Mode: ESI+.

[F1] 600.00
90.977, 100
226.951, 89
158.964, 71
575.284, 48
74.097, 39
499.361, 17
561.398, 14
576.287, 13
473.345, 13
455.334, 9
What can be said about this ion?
Reads as inorganic or metal-containing ion. RT = 13.6 min

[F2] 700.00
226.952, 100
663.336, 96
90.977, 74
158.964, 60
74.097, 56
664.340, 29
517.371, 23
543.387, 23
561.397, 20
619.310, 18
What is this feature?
Fragments with one fitting formula: 74.097 C4H12N+. RT = 13.6 min

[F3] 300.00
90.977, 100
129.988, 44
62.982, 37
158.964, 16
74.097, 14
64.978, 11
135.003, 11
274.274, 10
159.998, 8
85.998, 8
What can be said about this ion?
Fragments with one fitting formula: 74.097 C4H12N+. RT = 13.6 min

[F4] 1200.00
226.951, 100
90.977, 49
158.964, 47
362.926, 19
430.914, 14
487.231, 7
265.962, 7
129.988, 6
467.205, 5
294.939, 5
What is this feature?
Probably not a sample metabolite as such: salt cluster ion, C28H39NO26F3Na13K+. RT = 13.6 min

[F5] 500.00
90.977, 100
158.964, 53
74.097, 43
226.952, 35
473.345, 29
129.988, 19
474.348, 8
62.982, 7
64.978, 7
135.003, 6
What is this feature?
Fragments with one fitting formula: 74.097 C4H12N+. RT = 13.6 min

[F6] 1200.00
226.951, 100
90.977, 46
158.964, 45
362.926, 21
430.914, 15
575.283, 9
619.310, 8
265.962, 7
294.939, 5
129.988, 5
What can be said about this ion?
Probably not a sample metabolite as such: salt cluster ion, C28H39NO26F3Na13K+. RT = 13.6 min

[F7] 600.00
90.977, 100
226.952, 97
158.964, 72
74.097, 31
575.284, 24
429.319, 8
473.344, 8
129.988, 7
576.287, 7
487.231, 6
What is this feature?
Reads as inorganic or metal-containing ion. RT = 13.6 min

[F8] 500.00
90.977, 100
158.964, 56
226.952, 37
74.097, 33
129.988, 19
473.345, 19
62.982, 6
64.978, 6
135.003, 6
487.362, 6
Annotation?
Fragments with one fitting formula: 74.097 C4H12N+. RT = 13.7 min

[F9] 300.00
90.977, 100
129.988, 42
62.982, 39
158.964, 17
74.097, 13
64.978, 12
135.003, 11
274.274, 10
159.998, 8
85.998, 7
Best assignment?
Fragments with one fitting formula: 74.097 C4H12N+. RT = 13.6 min

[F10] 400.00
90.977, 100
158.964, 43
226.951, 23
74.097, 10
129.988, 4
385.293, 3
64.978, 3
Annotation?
Reads as inorganic or metal-containing ion. RT = 13.6 min

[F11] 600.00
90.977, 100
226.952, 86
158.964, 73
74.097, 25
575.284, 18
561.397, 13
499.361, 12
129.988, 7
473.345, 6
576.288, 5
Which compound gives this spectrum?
Reads as inorganic or metal-containing ion. RT = 13.7 min

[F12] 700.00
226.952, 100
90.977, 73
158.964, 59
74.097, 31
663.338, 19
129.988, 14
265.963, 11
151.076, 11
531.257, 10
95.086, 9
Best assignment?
Fragments with one fitting formula: 95.086 C7H11+, 74.097 C4H12N+. RT = 13.6 min

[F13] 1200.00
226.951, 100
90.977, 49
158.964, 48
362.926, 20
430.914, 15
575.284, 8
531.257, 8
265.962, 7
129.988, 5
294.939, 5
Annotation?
Probably not a sample metabolite as such: salt cluster ion, C28H39NO26F3Na13K+. RT = 13.6 min

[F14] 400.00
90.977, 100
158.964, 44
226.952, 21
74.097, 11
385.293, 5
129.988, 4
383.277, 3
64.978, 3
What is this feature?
Reads as inorganic or metal-containing ion. RT = 13.7 min

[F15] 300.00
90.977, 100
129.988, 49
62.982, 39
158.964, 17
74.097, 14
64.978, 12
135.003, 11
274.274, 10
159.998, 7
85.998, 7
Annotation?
Fragments with one fitting formula: 74.097 C4H12N+. RT = 13.6 min

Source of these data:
Mass spectrometer: Q Exactive HF
Preparation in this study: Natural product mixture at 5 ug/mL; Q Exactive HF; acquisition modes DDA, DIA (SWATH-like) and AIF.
Material: mixture of natural product standards
Dose: 5 ug/mL
Method: data-independent acquisition (DIA/SWATH), Q Exactive HF
Run type: standard
Study: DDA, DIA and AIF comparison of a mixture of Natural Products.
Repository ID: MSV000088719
